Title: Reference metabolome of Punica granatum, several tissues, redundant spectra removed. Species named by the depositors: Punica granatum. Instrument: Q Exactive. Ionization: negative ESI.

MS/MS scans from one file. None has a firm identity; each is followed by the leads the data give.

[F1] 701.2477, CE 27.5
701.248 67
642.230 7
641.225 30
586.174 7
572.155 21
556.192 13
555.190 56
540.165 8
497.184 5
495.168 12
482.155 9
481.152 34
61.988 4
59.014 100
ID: Precursor loses C6H10O4 to 555.190. Fragments with one fitting formula: 59.014 C2H3O2-. No confident formula. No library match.

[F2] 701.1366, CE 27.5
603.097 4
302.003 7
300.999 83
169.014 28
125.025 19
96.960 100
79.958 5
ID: Best ion formula, uncertain: C32H29O18-. Class: Tannins. (p = 0.57).
Peaks: 125.025: C6H5O3-; 169.014: C7H5O5-

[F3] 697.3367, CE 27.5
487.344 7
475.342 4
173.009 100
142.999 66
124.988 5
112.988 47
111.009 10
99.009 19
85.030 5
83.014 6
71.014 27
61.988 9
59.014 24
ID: Fragments with one fitting formula: 173.009 C6H5O6-, 142.999 C5H3O5-, 111.009 C5H3O3-, 99.009 C4H3O3-, 83.014 C4H3O2-, 71.014 C3H3O2-, 59.014 C2H3O2-. No confident formula. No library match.

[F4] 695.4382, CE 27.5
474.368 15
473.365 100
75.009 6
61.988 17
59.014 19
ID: Best ion formula, uncertain: C38H63O11-. Class: Prenol lipids. (p = 0.71).
Peaks: 59.014: C2H3O2-; 75.009: C2H3O3-; 473.365: C30H49O4-

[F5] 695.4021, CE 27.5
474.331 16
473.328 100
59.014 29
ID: Likely formula C35H56O10 ([M+CH3COO]-, ion C37H59O12-). (p = 0.89).
Peaks: 59.014: C2H3O2-; 473.328: C29H45O5-

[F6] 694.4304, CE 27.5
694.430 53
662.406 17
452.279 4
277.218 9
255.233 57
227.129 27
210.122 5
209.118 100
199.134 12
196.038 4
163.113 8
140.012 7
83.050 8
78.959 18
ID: A weak lead: PE 29:1;O3, C34H66NO11P, [M-H]-. (p = 0.71).
Peaks: 78.959: O3P-; 83.050: C5H7O-; 140.012: C2H7NO4P-; 163.113: C11H15O-; 196.038: C5H11NO5P-; 199.134: C11H19O3-; 209.118: C12H17O3-; 227.129: C12H19O4-; 255.233: C16H31O2-; 277.218: C18H29O2-; 452.279: C21H43NO7P-; 662.406: C33H61NO10P- (loss of CH4O); 694.430: precursor

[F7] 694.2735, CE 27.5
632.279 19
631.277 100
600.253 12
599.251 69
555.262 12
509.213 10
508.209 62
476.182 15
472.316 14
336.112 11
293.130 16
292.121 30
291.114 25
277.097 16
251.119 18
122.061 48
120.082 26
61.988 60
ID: Fragments with one fitting formula: 122.061 C7H8NO-, 120.082 C8H10N-. No confident formula. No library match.

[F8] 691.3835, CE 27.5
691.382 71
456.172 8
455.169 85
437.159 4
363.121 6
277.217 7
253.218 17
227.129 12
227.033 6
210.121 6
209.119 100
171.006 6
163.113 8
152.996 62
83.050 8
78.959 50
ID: Best ion formula, uncertain: C34H60O12P-.
Peaks: 78.959: O3P-; 83.050: C5H7O-; 152.996: C3H6O5P-; 163.113: C11H15O-; 171.006: C3H8O6P-; 209.119: C12H17O3-; 227.033: C6H12O7P-; 227.129: C12H19O4-; 253.218: C16H29O2-; 363.121: C15H24O8P-; 437.159: C18H30O10P-; 455.169: C18H32O11P-; 691.382: precursor

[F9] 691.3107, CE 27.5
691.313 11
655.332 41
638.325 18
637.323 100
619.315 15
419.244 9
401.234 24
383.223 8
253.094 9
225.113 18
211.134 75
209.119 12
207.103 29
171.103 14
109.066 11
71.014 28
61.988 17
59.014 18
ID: Fragments with one fitting formula: 171.103 C9H15O3-, 109.066 C7H9O-, 71.014 C3H3O2-, 59.014 C2H3O2-. No confident formula. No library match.

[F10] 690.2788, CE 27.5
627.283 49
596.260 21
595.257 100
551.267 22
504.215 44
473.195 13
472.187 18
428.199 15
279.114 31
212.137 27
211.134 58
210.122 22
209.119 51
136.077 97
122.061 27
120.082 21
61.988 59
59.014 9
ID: Fragments with one fitting formula: 136.077 C8H10NO-, 122.061 C7H8NO-, 120.082 C8H10N-, 59.014 C2H3O2-. No confident formula. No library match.

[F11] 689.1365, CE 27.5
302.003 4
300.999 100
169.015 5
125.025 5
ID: Best ion formula, uncertain: C31H29O18-. (p = 0.65).
Peaks: 125.025: C6H5O3-; 169.015: C7H5O5-

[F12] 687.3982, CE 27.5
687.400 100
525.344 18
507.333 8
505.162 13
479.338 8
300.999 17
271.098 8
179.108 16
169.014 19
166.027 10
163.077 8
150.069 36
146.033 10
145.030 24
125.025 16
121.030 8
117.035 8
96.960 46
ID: Fragments with one fitting formula: 169.014 C7H5O5-, 125.025 C6H5O3-. Ranked ion formulas (unconfirmed): C32H63O13S- 0.26. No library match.

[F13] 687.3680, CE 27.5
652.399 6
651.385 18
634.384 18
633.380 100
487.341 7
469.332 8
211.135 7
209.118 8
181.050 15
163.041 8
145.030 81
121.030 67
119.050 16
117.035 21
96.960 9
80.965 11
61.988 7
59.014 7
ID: Fragments with one fitting formula: 119.050 C8H7O-, 117.035 C8H5O-, 59.014 C2H3O2-. No confident formula. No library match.

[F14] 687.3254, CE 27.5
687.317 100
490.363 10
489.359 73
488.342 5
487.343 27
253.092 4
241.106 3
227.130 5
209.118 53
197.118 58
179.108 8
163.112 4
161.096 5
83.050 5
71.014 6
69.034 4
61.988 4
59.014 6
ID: Fragments with one fitting formula: 83.050 C5H7O-, 71.014 C3H3O2-, 59.014 C2H3O2-. Ranked ion formulas (unconfirmed): C34H47N4O11- 0.08. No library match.

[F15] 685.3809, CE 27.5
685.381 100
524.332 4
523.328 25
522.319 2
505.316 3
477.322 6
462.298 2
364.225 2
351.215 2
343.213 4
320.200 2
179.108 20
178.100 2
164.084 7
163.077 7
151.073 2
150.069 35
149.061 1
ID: Best ion formula, uncertain: C35H57O13-. (p = 0.81).
Peaks: 149.061: C9H9O2-; 150.069: C9H10O2-•; 163.077: C10H11O2-; 164.084: C10H12O2-•; 179.108: C11H15O2-; 343.213: C18H31O6-; 477.322: C28H45O6-; 523.328: C29H47O8-; 685.381: precursor

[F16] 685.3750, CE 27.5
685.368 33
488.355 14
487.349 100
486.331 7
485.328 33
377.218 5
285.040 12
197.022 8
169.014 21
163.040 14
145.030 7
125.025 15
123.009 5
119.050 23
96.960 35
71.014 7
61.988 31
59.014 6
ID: Fragments with one fitting formula: 125.025 C6H5O3-, 71.014 C3H3O2-, 59.014 C2H3O2-. No confident formula. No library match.

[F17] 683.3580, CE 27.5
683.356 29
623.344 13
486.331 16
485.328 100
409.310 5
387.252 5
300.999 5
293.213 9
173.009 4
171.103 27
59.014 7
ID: Fragments with one fitting formula: 171.103 C9H15O3-, 59.014 C2H3O2-. No confident formula. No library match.

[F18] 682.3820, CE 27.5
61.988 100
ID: No confident formula. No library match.

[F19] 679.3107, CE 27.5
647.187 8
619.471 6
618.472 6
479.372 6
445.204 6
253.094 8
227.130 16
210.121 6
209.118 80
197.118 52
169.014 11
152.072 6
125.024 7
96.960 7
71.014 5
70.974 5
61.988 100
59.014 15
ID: Fragments with one fitting formula: 152.072 C8H10NO2-, 125.024 C6H5O3-, 59.014 C2H3O2-. No confident formula. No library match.

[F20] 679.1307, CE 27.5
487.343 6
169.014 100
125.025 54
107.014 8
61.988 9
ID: Best ion formula, uncertain: C33H27O16-. (p = 0.82).
Peaks: 125.025: C6H5O3-; 169.014: C7H5O5-

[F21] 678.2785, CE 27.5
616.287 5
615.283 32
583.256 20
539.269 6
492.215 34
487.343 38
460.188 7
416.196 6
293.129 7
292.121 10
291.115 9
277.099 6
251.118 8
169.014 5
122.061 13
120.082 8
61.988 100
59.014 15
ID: Fragments with one fitting formula: 122.061 C7H8NO-, 120.082 C8H10N-, 59.014 C2H3O2-. No confident formula. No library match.

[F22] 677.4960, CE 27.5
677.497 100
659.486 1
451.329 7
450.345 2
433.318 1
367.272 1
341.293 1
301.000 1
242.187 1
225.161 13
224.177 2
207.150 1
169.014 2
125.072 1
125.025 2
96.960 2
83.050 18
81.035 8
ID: Best ion formula, uncertain: C36H65N6O6-. (p = 0.81).
Peaks: 81.035: C5H5O-; 83.050: C5H7O-; 125.025: C6H5O3-; 125.072: C6H9N2O-; 169.014: C7H5O5-; 207.150: C12H19N2O-; 224.177: C12H22N3O-; 225.161: C12H21N2O2-; 242.187: C12H24N3O2-; 341.293: C18H37N4O2-; 367.272: C19H35N4O3-; 450.345: C24H44N5O3-; 451.329: C24H43N4O4-; 659.486: C36H63N6O5- (loss of H2O); 677.497: precursor

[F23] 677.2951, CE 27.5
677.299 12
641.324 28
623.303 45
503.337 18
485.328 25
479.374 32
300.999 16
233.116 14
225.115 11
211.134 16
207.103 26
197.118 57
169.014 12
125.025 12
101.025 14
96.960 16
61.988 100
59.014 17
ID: Fragments with one fitting formula: 125.025 C6H5O3-, 101.025 C4H5O3-, 59.014 C2H3O2-. No confident formula. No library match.

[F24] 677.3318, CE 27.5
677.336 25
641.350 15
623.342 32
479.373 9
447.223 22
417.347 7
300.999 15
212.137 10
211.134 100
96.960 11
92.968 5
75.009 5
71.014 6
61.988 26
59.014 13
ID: Fragments with one fitting formula: 75.009 C2H3O3-, 71.014 C3H3O2-, 59.014 C2H3O2-. No confident formula. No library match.

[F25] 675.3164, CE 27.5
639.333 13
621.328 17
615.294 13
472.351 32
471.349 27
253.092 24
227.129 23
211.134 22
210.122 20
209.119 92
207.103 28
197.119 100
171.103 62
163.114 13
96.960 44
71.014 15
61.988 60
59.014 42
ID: Fragments with one fitting formula: 171.103 C9H15O3-, 163.114 C11H15O-, 71.014 C3H3O2-, 59.014 C2H3O2-. No confident formula. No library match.
